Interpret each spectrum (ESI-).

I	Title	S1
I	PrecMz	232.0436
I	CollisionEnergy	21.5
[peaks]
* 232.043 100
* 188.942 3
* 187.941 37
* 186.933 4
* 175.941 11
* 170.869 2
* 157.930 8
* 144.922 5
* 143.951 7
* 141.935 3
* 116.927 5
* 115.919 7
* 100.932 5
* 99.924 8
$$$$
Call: Reads as inorganic or metal-containing ion. (p = 0.80) The spectrum may be mixed. RT 39.8 min.

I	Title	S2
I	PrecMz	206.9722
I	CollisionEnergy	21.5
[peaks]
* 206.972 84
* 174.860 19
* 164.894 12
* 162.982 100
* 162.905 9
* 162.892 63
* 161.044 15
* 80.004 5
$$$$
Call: Reads as inorganic or metal-containing ion. (p = 0.80) The spectrum may be mixed. RT 39.9 min.

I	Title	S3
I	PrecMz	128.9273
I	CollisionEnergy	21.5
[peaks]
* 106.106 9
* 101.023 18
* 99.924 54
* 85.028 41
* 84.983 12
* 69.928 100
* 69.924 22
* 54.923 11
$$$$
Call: Reads as inorganic or metal-containing ion. (p = 0.80) The spectrum may be mixed. RT 39.9 min.

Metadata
Species: Solanum lycopersicum
MS platform: Thermo Q Exactive Plus Orbitrap
Preparation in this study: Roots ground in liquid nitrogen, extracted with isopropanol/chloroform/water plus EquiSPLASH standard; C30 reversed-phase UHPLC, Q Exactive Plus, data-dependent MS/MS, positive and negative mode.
Material: roots
Strain: Moneymaker
Method: C30 reversed phase, negative mode
Treatment: hypoxia (48 h waterlogging)
Extract: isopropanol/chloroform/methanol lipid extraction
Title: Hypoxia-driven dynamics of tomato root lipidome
